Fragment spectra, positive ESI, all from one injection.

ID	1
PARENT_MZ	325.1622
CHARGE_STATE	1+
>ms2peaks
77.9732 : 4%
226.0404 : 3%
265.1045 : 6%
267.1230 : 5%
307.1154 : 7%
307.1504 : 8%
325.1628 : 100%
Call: Ion formula C15H26NaO6+; adduct and structure open. Retention 72 s.

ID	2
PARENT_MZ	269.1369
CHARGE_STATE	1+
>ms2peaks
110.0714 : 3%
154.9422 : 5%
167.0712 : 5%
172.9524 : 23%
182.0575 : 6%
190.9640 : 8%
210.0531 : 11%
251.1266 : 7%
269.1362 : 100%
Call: Ion formula probably C12H22NaO5+. A better scan would help confirm this. Retention 76 s.

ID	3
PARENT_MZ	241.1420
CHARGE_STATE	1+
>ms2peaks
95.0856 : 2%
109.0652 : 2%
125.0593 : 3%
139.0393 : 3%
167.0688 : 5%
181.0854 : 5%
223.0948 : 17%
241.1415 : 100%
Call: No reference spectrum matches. Formula: undetermined. Low-mass fragments fit 139.0393 C7H7O3+, 109.0652 C7H9O+, 95.0856 C7H11+. Retention 75 s.

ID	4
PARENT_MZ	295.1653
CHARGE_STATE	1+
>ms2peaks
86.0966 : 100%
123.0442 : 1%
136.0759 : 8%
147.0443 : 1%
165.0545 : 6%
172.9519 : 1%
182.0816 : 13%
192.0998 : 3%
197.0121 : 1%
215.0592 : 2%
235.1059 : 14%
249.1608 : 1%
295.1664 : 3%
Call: Tentatively H-Leu-Tyr-OH, CC(C)CC(N)C(=O)NC(Cc1ccc(O)cc1)C(=O)O or a related isomer (C15H22N2O4, [M+H]+). Class: Carboxylic acids and derivatives. Confidence 0.64. Retention 62 s.
Annotated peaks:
- 295.1664 C15H23N2O4+ (precursor)
- 182.0816 C9H12NO3+ loss of C6H11NO
- 165.0545 C9H9O3+ loss of C6H14N2O
- 136.0759 C8H10NO+ loss of C7H13NO3
- 86.0966 C5H12N+
Candidates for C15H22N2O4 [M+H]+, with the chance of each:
- H-Leu-Tyr-OH, CC(C)CC(N)C(=O)NC(Cc1ccc(O)cc1)C(=O)O, p=0.64
- Ile-Tyr, CCC(C)C(N)C(=O)NC(Cc1ccc(O)cc1)C(=O)O, p=0.11
- none of these, p=0.25

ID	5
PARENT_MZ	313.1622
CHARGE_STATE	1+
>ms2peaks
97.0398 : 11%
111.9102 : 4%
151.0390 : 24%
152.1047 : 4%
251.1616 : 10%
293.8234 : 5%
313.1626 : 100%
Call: C14H26NaO6+; most likely C14H26O6 as [M+Na]+. No structure assigned. A better scan would help confirm this. Confidence 0.77. Retention 79 s.
Annotated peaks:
- 313.1626 C14H26NaO6+ (precursor)
- 251.1616 C13H24NaO3+ loss of CH2O3
- 151.0390 C8H7O3+ loss of C6H19NaO3

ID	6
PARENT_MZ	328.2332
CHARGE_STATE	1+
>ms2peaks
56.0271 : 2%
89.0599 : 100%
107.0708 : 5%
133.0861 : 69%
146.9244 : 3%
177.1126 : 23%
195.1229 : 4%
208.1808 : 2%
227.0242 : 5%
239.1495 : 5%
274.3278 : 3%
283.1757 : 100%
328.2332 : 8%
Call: Tentatively CCOCCOCCOCCOCCOCCOCCO (C14H30O7, [M+NH4]+). Class: Organooxygen compounds. Confidence 0.63. Retention 73 s.
Annotated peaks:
- 328.2332 C14H34NO7+ (precursor)
- 283.1757 C12H27O7+ loss of C2H7N
- 239.1495 C10H23O6+ loss of C4H11NO
- 195.1229 C8H19O5+ loss of C6H15NO2
- 177.1126 C8H17O4+ loss of C6H17NO3
- 133.0861 C6H13O3+ loss of C8H21NO4
- 107.0708 C4H11O3+
- 89.0599 C4H9O2+
Candidates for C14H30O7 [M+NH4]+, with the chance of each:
- CCOCCOCCOCCOCCOCCOCCO, p=0.63
- none of these, p=0.37

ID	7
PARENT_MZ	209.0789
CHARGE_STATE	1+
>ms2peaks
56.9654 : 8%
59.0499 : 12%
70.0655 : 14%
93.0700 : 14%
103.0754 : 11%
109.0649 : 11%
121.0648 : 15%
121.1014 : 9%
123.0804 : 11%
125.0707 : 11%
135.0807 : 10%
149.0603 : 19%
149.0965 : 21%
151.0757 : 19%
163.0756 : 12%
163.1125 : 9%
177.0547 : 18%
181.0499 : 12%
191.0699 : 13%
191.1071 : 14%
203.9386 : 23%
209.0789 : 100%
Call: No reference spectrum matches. Formula: undetermined. Low-mass fragments fit 123.0804 C8H11O+, 121.0648 C8H9O+, 109.0649 C7H9O+, 103.0754 C5H11O2+, 93.0700 C7H9+, 70.0655 C4H8N+. Commonly read as 70.0655 (proline immonium), though other structures fit. Retention 64 s.

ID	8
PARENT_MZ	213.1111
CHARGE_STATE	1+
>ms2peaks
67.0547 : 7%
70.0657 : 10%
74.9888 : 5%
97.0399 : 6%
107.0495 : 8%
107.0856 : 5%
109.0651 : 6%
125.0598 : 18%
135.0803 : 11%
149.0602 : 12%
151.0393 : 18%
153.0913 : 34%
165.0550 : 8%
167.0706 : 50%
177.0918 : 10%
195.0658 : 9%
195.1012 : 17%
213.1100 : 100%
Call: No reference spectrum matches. Formula: undetermined. Precursor loses H2O to 195.1012. Low-mass fragments fit 167.0706 C9H11O3+, 153.0913 C9H13O2+, 135.0803 C9H11O+, 125.0598 C7H9O2+, 109.0651 C7H9O+, 107.0856 C8H11+, 107.0495 C7H7O+, 70.0657 C4H8N+, 67.0547 C5H7+. Commonly read as 70.0657 (proline immonium), though other structures fit. Retention 84 s.

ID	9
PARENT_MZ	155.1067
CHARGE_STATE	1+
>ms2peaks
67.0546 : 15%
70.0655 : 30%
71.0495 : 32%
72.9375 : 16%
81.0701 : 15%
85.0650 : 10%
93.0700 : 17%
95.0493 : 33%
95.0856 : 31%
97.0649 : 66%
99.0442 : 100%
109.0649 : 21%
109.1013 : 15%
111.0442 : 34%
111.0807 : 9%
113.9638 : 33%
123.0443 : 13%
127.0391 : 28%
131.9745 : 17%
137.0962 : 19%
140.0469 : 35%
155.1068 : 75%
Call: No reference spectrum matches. Formula: undetermined. Precursor loses H2O to 137.0962, C2H6O to 109.0649, C4H8 to 99.0442, C2H4O2 to 95.0856. Low-mass fragments fit 137.0962 C9H13O+, 111.0807 C7H11O+, 111.0442 C6H7O2+, 109.1013 C8H13+, 109.0649 C7H9O+, 99.0442 C5H7O2+, 97.0649 C6H9O+, 95.0856 C7H11+, 95.0493 C6H7O+, 93.0700 C7H9+, 85.0650 C5H9O+, 81.0701 C6H9+, 71.0495 C4H7O+, 67.0546 C5H7+. Retention 69 s.

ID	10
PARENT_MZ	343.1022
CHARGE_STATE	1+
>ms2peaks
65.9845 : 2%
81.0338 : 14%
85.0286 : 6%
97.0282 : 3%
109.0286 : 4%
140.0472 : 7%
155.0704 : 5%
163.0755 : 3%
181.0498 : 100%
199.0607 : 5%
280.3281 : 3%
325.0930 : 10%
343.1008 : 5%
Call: Tentatively COc1cc(C(=O)OCC2OC(O)C(O)C(O)C2O)cc(OC)c1O or a related isomer (C15H20O10, [M+H-H2O]+). Class: Tannins. Confidence 0.59. Retention 79 s.
Annotated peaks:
- 343.1008 C15H19O9+ (precursor)
- 325.0930 C15H17O8+ loss of H2O
- 199.0607 C9H11O5+ loss of C6H8O4
- 181.0498 C9H9O4+ loss of C6H10O5
- 155.0704 C8H11O3+ loss of C7H8O6
- 85.0286 C4H5O2+
- 81.0338 C5H5O+
Candidates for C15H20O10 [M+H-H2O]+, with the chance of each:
- COc1cc(C(=O)OCC2OC(O)C(O)C(O)C2O)cc(OC)c1O, p=0.59
- Benzoic acid + 1O, 2MeO, O-Hex, COc1cc(C(=O)OC2OC(CO)C(O)C(O)C2O)cc(OC)c1O, p=0.05
- none of these, p=0.36

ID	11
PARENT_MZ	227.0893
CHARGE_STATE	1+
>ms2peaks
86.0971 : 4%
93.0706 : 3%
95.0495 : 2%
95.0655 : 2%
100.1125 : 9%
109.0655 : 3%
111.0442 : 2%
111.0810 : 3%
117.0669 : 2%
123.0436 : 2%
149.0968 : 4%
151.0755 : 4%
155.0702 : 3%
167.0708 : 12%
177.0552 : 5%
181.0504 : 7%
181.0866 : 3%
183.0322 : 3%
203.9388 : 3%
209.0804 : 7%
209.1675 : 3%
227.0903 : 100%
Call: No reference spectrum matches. Formula: undetermined. Low-mass fragments fit 155.0702 C8H11O3+, 111.0810 C7H11O+. Retention 70 s.

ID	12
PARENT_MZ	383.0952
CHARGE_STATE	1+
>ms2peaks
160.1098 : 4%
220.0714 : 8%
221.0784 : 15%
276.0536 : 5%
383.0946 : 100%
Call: Ion formula probably C15H20NaO10+. Confidence 0.72. Retention 82 s.
Annotated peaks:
- 383.0946 C15H20NaO10+ (precursor)
- 221.0784 C10H14NaO4+ loss of C5H6O6
- 220.0714 C10H13NaO4+•

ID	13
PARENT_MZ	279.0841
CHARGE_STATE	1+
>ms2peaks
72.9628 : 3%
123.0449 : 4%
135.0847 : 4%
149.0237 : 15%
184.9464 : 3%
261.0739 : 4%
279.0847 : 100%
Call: Ion formula probably C12H16NaO6+. Confidence 0.86. Retention 61 s.
Annotated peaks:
- 279.0847 C12H16NaO6+ (precursor)
- 261.0739 C12H14NaO5+ loss of H2O
- 149.0237 C8H5O3+ loss of C4H11NaO3
- 123.0449 C7H7O2+ loss of C5H9NaO4
Candidates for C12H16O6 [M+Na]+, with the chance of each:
- Viridicatic acid, CCCCCC(=O)C1=C(O)C(CC(=O)O)OC1=O, p=0.04
- 2-(hydroxymethyl)-5-(2-methoxyphenoxy)oxolane-3,4-diol, COc1ccccc1OC1OC(CO)C(O)C1O, p=0.04
- COCCOCOc1ccc(C(=O)CO)c(O)c1 (in silico), p=0.03
- none of these, p=0.89

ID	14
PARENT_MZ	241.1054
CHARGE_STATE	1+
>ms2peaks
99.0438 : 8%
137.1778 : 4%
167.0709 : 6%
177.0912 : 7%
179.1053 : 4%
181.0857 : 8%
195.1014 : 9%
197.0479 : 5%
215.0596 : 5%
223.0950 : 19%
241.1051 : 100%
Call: Ion formula probably C10H18NaO5+. A better scan would help confirm this. Confidence 0.63. Retention 84 s.
Annotated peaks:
- 241.1051 C10H18NaO5+ (precursor)
- 223.0950 C10H16NaO4+ loss of H2O
- 181.0857 C10H13O3+ loss of H5NaO2
- 179.1053 C9H16NaO2+ loss of CH2O3
- 167.0709 C9H11O3+ loss of CH7NaO2
- 99.0438 C5H7O2+ loss of C5H11NaO3

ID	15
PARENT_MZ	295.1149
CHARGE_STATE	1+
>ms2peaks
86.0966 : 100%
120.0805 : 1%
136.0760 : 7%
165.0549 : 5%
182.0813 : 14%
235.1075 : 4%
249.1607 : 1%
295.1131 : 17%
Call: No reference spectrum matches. Formula: undetermined. Low-mass fragments fit 136.0760 C8H10NO+, 86.0966 C5H12N+. Commonly read as 86.0966 (leucine or isoleucine immonium), though other structures fit. Retention 68 s.

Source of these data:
Organism or sample type: Homo sapiens
Mass spectrometer: Q Exactive
Method: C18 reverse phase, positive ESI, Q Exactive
Material: saliva swab
Clinical group: Staphylococcus aureus device infection
Time: day 19
Treatment: bacteriophage therapy with antibiotics
Extract: methanol-water (4:1)
Title: Bacteriophage
